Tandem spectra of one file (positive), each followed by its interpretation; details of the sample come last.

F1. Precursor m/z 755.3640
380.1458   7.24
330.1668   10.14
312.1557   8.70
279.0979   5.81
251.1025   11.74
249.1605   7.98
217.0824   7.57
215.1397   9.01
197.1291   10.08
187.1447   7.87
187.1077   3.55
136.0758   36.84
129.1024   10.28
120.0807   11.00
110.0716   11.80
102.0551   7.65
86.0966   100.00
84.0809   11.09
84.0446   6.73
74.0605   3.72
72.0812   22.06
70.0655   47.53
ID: Ion formula probably C34H55N6O11S+. Confidence 0.88. RT = 3.3 min.
Assigned peaks: m/z 70.0655 C4H8N+ | m/z 72.0812 C4H10N+ | m/z 84.0446 C4H6NO+ | m/z 84.0809 C5H10N+ | m/z 86.0966 C5H12N+ | m/z 102.0551 C4H8NO2+ | m/z 110.0716 C5H8N3+ | m/z 120.0807 C8H10N+ | m/z 136.0758 C8H10NO+ | m/z 187.1447 C9H19N2O2+ | m/z 197.1291 C10H17N2O2+ | m/z 215.1397 C10H19N2O3+ | m/z 217.0824 C8H13N2O5+ | m/z 249.1605 C14H21N2O2+ | m/z 251.1025 C12H15N2O4+ | m/z 279.0979 C13H15N2O5+ | m/z 312.1557 C14H22N3O5+ | m/z 330.1668 C14H24N3O6+

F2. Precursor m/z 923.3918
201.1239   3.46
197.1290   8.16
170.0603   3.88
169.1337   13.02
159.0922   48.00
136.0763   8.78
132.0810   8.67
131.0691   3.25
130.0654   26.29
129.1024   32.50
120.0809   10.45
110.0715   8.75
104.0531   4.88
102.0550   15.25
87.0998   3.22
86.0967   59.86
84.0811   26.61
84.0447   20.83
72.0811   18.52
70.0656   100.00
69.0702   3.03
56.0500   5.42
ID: Ion formula probably C47H55N8O12+. This spectrum alone may not be enough to confirm it. Confidence 0.56. RT = 3.3 min.
Assigned peaks: m/z 56.0500 C3H6N+ | m/z 70.0656 C4H8N+ | m/z 72.0811 C4H10N+ | m/z 84.0447 C4H6NO+ | m/z 84.0811 C5H10N+ | m/z 86.0967 C5H12N+ | m/z 102.0550 C4H8NO2+ | m/z 110.0715 C5H8N3+ | m/z 120.0809 C8H10N+ | m/z 130.0654 C9H8N+ | m/z 132.0810 C9H10N+ | m/z 136.0763 C8H10NO+ | m/z 159.0922 C10H11N2+ | m/z 169.1337 C9H17N2O+ | m/z 197.1290 C10H17N2O2+

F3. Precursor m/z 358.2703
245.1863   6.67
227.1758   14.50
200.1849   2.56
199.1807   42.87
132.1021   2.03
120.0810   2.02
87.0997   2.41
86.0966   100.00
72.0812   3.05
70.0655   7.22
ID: Ion C18H36N3O4+, likely [M+H]+ of C18H35N3O4; structure open. Confidence 0.99. RT = 3.2 min.
Assigned peaks: m/z 70.0655 C4H8N+ | m/z 86.0966 C5H12N+ | m/z 199.1807 C11H23N2O+ | m/z 227.1758 C12H23N2O2+ | m/z 245.1863 C12H25N2O3+
Ranked candidates for C18H35N3O4 [M+H]+: Leu-leu-leu, CC(C)CC(N)C(=O)NC(CC(C)C)C(=O)NC(CC(C)C)C(=O)O 0.15 | Ile-Ile-Ile, CCC(C)C(N)C(=O)NC(C(=O)NC(C(=O)O)C(C)CC)C(C)CC 0.04 | other 0.81

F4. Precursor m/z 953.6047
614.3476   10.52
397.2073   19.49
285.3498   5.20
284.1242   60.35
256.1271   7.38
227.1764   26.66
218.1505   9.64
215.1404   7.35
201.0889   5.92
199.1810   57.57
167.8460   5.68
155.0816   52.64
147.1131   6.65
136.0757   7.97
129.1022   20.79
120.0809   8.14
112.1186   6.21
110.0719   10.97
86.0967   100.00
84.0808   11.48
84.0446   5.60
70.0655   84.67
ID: Ion C45H81N10O12+, likely [M+H]+ of C45H80N10O12; structure open. Confidence 0.87. RT = 3.2 min.
Assigned peaks: m/z 70.0655 C4H8N+ | m/z 84.0446 C4H6NO+ | m/z 84.0808 C5H10N+ | m/z 86.0967 C5H12N+ | m/z 110.0719 C5H8N3+ | m/z 120.0809 C8H10N+ | m/z 136.0757 C8H10NO+ | m/z 147.1131 C6H15N2O2+ | m/z 155.0816 C7H11N2O2+ | m/z 199.1810 C11H23N2O+ | m/z 201.0889 C9H9N6+ | m/z 218.1505 C9H20N3O3+ | m/z 227.1764 C12H23N2O2+ | m/z 284.1242 C12H18N3O5+ | m/z 614.3476 C22H48N9O11+

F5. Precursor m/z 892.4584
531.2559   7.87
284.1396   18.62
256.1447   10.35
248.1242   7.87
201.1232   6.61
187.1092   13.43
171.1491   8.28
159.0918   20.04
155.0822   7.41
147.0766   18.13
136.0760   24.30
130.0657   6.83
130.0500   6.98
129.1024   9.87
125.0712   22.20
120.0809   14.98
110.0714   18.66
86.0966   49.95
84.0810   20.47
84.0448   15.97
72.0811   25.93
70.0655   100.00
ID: Tentatively CC(C)C(N)C(=O)NC(C(=O)NC(Cc1ccc(O)cc1)C(=O)N1CCCC1C(=O)NC(Cc1c[nH]c2ccccc12)C(=O)NC(C(=O)NC(CCC(N)=O)C(=O)O)C(C)O)C(C)C or a related isomer (C44H61N9O11, [M+H]+). Confidence 0.58. RT = 3.2 min.
Assigned peaks: m/z 70.0655 C4H8N+ | m/z 72.0811 C4H10N+ | m/z 84.0448 C4H6NO+ | m/z 84.0810 C5H10N+ | m/z 86.0966 C5H12N+ | m/z 110.0714 C5H8N3+ | m/z 120.0809 C8H10N+ | m/z 125.0712 C6H9N2O+ | m/z 130.0500 C5H8NO3+ | m/z 130.0657 C9H8N+ | m/z 136.0760 C8H10NO+ | m/z 147.0766 C5H11N2O3+ | m/z 155.0822 C7H11N2O2+ | m/z 159.0918 C10H11N2+ | m/z 171.1491 C9H19N2O+ | m/z 201.1232 C9H17N2O3+ | m/z 248.1242 C9H18N3O5+ | m/z 256.1447 C15H18N3O+ | m/z 284.1396 C16H18N3O2+
Ranked candidates for C44H61N9O11 [M+H]+: CC(C)C(N)C(=O)NC(C(=O)NC(Cc1ccc(O)cc1)C(=O)N1CCCC1C(=O)NC(Cc1c[nH]c2ccccc12)C(=O)NC(C(=O)NC(CCC(N)=O)C(=O)O)C(C)O)C(C)C 0.58 | other 0.42

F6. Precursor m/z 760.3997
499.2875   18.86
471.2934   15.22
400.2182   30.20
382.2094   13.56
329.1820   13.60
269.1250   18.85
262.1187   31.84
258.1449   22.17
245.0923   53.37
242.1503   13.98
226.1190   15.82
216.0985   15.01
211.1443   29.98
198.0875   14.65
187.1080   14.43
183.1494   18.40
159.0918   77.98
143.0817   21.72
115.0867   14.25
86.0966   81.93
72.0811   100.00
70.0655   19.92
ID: Ion C35H54N9O10+, likely [M+H]+ of C35H53N9O10; structure open. Class: Polypeptides. Confidence 0.76. RT = 3.2 min.
Assigned peaks: m/z 70.0655 C4H8N+ | m/z 72.0811 C4H10N+ | m/z 86.0966 C5H12N+ | m/z 115.0867 C5H11N2O+ | m/z 143.0817 C6H11N2O2+ | m/z 159.0918 C10H11N2+ | m/z 183.1494 C10H19N2O+ | m/z 187.1080 C8H15N2O3+ | m/z 198.0875 C8H12N3O3+ | m/z 211.1443 C11H19N2O2+ | m/z 216.0985 C8H14N3O4+ | m/z 226.1190 C10H16N3O3+ | m/z 242.1503 C11H20N3O3+ | m/z 245.0923 C13H13N2O3+ | m/z 258.1449 C11H20N3O4+ | m/z 262.1187 C13H16N3O3+ | m/z 269.1250 C11H17N4O4+ | m/z 499.2875 C22H39N6O7+

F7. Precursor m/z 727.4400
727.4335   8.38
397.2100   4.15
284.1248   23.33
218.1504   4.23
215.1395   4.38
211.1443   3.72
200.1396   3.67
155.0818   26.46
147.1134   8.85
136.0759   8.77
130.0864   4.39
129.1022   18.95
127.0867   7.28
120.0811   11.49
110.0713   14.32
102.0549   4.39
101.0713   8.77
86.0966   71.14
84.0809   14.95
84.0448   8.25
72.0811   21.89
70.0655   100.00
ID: By mass alone: 155.0818 C7H11N2O2+, 147.1134 C6H15N2O2+, 136.0759 C8H10NO+, 127.0867 C6H11N2O+, 120.0811 C8H10N+, 110.0713 C5H8N3+, 101.0713 C4H9N2O+, 86.0966 C5H12N+, 84.0809 C5H10N+, 84.0448 C4H6NO+, 72.0811 C4H10N+, 70.0655 C4H8N+. RT = 3.2 min

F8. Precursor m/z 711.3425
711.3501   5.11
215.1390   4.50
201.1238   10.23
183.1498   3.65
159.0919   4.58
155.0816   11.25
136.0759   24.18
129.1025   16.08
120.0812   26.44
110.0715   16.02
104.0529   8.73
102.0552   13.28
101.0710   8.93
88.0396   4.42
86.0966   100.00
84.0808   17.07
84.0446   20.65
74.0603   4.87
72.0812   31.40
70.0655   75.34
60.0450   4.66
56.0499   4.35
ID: Formula candidates: C45H47N2O6+ 0.11. By mass alone: 155.0816 C7H11N2O2+, 136.0759 C8H10NO+, 120.0812 C8H10N+, 110.0715 C5H8N3+, 102.0552 C4H8NO2+, 101.0710 C4H9N2O+, 86.0966 C5H12N+, 84.0808 C5H10N+, 84.0446 C4H6NO+, 72.0812 C4H10N+, 70.0655 C4H8N+. RT = 3.2 min

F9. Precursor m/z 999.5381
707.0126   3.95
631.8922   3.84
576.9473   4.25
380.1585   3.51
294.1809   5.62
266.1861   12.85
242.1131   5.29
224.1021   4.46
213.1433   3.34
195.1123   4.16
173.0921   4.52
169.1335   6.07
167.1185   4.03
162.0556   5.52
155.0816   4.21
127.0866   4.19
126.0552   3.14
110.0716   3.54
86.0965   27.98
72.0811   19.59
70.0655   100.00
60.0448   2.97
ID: By mass alone: 169.1335 C9H17N2O+, 86.0965 C5H12N+, 72.0811 C4H10N+, 70.0655 C4H8N+. RT = 3.2 min

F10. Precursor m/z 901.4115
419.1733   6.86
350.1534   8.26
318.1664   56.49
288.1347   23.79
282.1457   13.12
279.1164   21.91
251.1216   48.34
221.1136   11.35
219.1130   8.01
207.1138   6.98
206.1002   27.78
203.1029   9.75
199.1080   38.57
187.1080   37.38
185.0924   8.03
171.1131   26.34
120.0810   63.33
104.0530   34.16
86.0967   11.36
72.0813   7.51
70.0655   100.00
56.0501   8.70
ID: Ion formula probably C42H61N8O12S+. Confidence 0.69. RT = 3.3 min.
Assigned peaks: m/z 56.0501 C3H6N+ | m/z 70.0655 C4H8N+ | m/z 72.0813 C4H10N+ | m/z 86.0967 C5H12N+ | m/z 104.0530 C4H10NS+ | m/z 120.0810 C8H10N+ | m/z 171.1131 C8H15N2O2+ | m/z 187.1080 C8H15N2O3+ | m/z 203.1029 C8H15N2O4+ | m/z 221.1136 C8H17N2O5+ | m/z 318.1664 C13H24N3O6+
Ranked candidates for C42H60N8O12S [M+H]+: CSCCC(N)C(=O)NC(Cc1ccccc1)C(=O)NC(C)C(=O)NC(CO)C(=O)NC(Cc1ccccc1)C(=O)N1CCCC1C(=O)NC(C(=O)NC(C(=O)O)C(C)O)C(C)O (in silico) 0.12 | other 0.88

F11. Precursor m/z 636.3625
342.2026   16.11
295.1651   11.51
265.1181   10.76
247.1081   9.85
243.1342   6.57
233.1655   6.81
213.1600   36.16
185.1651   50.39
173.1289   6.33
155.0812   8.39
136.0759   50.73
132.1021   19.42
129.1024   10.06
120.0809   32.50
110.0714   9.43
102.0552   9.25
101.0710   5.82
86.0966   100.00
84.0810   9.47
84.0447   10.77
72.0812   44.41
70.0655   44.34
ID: Ion C31H50N5O9+, likely [M+H]+ of C31H49N5O9; structure open. Confidence 0.82. RT = 3.2 min.
Assigned peaks: m/z 70.0655 C4H8N+ | m/z 72.0812 C4H10N+ | m/z 84.0447 C4H6NO+ | m/z 84.0810 C5H10N+ | m/z 86.0966 C5H12N+ | m/z 101.0710 C4H9N2O+ | m/z 102.0552 C4H8NO2+ | m/z 110.0714 C5H8N3+ | m/z 120.0809 C8H10N+ | m/z 132.1021 C6H14NO2+ | m/z 136.0759 C8H10NO+ | m/z 155.0812 C7H11N2O2+ | m/z 173.1289 C8H17N2O2+ | m/z 185.1651 C10H21N2O+ | m/z 213.1600 C11H21N2O2+ | m/z 233.1655 C14H21N2O+ | m/z 243.1342 C11H19N2O4+ | m/z 247.1081 C13H15N2O3+ | m/z 265.1181 C13H17N2O4+ | m/z 295.1651 C15H23N2O4+ | m/z 342.2026 C16H28N3O5+

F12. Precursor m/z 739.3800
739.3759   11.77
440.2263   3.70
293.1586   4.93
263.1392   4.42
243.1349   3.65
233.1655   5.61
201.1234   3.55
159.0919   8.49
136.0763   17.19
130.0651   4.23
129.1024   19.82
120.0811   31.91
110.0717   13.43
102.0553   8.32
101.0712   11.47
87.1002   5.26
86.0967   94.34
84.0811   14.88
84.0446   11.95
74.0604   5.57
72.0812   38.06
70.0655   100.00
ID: Formula candidates: C40H55N2O11+ 0.11. By mass alone: 159.0919 C10H11N2+, 136.0763 C8H10NO+, 120.0811 C8H10N+, 110.0717 C5H8N3+, 102.0553 C4H8NO2+, 101.0712 C4H9N2O+, 86.0967 C5H12N+, 84.0811 C5H10N+, 84.0446 C4H6NO+, 74.0604 C3H8NO+, 72.0812 C4H10N+, 70.0655 C4H8N+. RT = 3.3 min

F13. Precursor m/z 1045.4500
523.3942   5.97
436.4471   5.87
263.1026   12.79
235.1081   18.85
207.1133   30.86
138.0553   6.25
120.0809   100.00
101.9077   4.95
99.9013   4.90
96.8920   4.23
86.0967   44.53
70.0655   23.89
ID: Ion formula probably C46H65N10O18+. Confidence 0.63. RT = 3.2 min.
Assigned peaks: m/z 70.0655 C4H8N+ | m/z 86.0967 C5H12N+ | m/z 120.0809 C8H10N+ | m/z 138.0553 C7H8NO2+ | m/z 207.1133 C11H15N2O2+ | m/z 235.1081 C12H15N2O3+ | m/z 263.1026 C13H15N2O4+

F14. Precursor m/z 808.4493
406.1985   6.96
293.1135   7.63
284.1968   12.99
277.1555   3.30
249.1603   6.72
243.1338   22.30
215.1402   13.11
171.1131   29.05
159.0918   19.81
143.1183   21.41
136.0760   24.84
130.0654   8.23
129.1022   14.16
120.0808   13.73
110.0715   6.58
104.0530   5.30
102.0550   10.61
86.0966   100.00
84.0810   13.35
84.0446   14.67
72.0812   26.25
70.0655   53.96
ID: By mass alone: 171.1131 C8H15N2O2+, 159.0918 C10H11N2+, 143.1183 C7H15N2O+, 136.0760 C8H10NO+, 130.0654 C9H8N+, 120.0808 C8H10N+, 110.0715 C5H8N3+, 102.0550 C4H8NO2+, 86.0966 C5H12N+, 84.0810 C5H10N+, 84.0446 C4H6NO+, 72.0812 C4H10N+, 70.0655 C4H8N+. RT = 3.3 min

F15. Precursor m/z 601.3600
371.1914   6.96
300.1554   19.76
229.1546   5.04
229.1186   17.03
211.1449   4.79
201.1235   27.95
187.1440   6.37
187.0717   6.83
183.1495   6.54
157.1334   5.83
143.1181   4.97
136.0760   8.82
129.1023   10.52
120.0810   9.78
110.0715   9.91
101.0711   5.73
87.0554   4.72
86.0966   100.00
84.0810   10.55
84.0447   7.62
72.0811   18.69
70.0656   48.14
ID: Formula candidates: C32H49N4O7+ 0.24. By mass alone: 157.1334 C8H17N2O+, 136.0760 C8H10NO+, 120.0810 C8H10N+, 110.0715 C5H8N3+, 101.0711 C4H9N2O+, 86.0966 C5H12N+, 84.0810 C5H10N+, 84.0447 C4H6NO+, 72.0811 C4H10N+, 70.0656 C4H8N+. RT = 3.3 min

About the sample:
Organism: Mus musculus
Acquired on: Q Exactive
Extract: methanol-water (1:1)
Material: jejunum
Method: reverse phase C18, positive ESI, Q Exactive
Title: ABX 3D Mouse Plates 1-16
